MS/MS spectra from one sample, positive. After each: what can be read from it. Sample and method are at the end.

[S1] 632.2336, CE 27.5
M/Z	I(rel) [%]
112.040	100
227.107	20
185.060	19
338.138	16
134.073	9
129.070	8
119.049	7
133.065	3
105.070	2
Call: Ion formula probably C31H38NO13+.
Peaks:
  m/z 338.138 C20H20NO4+
  m/z 227.107 C15H15O2+
  m/z 185.060 C12H9O2+
  m/z 129.070 C10H9+
  m/z 119.049 C8H7O+
  m/z 112.040 C5H6NO2+

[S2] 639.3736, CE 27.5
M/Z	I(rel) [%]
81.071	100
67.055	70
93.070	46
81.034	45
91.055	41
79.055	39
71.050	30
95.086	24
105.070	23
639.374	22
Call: Low-mass fragments fit 105.070 C8H9+, 95.086 C7H11+, 93.070 C7H9+, 91.055 C7H7+, 81.034 C5H5O+.

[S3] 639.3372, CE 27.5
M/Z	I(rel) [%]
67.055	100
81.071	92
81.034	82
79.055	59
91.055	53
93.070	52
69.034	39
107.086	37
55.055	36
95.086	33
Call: Low-mass fragments fit 107.086 C8H11+, 95.086 C7H11+, 93.070 C7H9+, 91.055 C7H7+.

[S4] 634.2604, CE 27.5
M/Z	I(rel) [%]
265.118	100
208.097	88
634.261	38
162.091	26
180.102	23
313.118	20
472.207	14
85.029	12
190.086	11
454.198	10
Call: Precursor loses C6H10O5 to 472.207, C6H12O6 to 454.198. Low-mass fragments fit 85.029 C4H5O2+. Candidate ion formulas, none certain: C30H40N3O12+ (97% of fragment height).

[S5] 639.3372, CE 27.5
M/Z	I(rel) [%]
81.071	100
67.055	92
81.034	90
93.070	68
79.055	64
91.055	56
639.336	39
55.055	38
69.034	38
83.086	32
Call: Low-mass fragments fit 93.070 C7H9+, 91.055 C7H7+, 81.034 C5H5O+.

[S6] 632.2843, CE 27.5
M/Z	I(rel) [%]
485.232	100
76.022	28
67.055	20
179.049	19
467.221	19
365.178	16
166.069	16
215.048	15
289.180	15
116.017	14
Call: No annotation.

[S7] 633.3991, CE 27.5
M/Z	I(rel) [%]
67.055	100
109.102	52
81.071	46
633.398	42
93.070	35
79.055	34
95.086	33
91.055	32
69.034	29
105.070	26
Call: Low-mass fragments fit 109.102 C8H13+, 105.070 C8H9+, 95.086 C7H11+, 93.070 C7H9+, 91.055 C7H7+, 79.055 C6H7+.

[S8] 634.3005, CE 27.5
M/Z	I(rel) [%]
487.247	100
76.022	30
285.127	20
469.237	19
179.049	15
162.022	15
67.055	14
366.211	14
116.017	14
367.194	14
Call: C28H48N3O11S+; most likely C28H47N3O11S as [M+H]+. No structure assigned.
Peaks:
  m/z 487.247 C23H39N2O7S+
  m/z 469.237 C23H37N2O6S+
  m/z 367.194 C20H31O4S+
  m/z 366.211 C20H32NO3S+
  m/z 162.022 C5H8NO3S+
  m/z 116.017 C4H6NOS+
  m/z 76.022 C2H6NS+
  m/z 67.055 C5H7+

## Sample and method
Organism listed for the study: Artocarpus heterophyllus
Mass spectrometer: Q Exactive
Project: Reference metabolome of Artocarpus heterophyllus, several tissues, redundant spectra removed
